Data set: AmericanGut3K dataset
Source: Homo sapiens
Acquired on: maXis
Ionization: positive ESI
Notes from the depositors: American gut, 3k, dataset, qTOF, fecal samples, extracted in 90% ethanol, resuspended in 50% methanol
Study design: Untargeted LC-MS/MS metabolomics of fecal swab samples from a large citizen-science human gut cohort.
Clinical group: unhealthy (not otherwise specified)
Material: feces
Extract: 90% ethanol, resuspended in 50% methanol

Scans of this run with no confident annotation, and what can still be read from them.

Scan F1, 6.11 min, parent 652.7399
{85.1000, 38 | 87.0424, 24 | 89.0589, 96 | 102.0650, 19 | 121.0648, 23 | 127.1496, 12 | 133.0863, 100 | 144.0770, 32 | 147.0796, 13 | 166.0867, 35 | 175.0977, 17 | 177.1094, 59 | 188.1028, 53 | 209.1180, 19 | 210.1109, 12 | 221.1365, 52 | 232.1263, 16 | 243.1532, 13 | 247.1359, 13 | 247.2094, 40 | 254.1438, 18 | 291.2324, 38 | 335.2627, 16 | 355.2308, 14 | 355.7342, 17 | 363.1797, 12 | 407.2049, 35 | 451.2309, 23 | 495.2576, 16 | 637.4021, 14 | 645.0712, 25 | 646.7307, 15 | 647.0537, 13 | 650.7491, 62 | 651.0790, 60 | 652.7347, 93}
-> Low-mass fragments fit 121.0648 C8H9O+, 102.0650 C3H8N3O+, 89.0589 C4H9O2+, 85.1000 C6H13+. Often a marker: 89.0589 (polyethylene glycol unit); isomers are possible. No confident formula. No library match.

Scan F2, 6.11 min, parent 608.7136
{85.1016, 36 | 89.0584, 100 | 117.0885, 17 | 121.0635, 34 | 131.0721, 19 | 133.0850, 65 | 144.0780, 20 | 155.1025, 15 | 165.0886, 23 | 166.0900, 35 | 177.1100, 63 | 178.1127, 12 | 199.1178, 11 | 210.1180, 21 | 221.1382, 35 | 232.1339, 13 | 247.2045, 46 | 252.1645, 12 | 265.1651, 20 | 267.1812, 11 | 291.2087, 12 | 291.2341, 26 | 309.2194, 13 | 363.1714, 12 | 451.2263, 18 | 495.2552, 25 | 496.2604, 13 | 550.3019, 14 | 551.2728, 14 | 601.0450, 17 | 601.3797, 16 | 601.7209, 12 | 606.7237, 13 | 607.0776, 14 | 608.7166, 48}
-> Low-mass fragments fit 89.0584 C4H9O2+, 85.1016 C6H13+. Often a marker: 89.0584 (polyethylene glycol unit); isomers are possible. No confident formula. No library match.

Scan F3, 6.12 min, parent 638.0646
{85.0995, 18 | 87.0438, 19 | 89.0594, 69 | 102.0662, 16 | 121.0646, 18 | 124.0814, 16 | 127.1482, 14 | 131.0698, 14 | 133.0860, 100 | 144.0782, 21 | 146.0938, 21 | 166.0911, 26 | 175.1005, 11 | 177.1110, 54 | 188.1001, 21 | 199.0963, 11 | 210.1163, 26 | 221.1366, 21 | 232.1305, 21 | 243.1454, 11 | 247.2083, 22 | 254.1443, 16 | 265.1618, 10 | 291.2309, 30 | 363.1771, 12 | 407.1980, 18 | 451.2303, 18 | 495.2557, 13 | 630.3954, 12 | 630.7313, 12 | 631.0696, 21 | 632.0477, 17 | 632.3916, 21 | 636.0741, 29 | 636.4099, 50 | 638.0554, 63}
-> Low-mass fragments fit 133.0860 C6H13O3+, 131.0698 C6H11O3+, 127.1482 C9H19+, 121.0646 C8H9O+, 89.0594 C4H9O2+, 87.0438 C4H7O2+. Often a marker: 133.0860 (polyethylene glycol unit), 89.0594 (polyethylene glycol unit); isomers are possible. No confident formula. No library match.
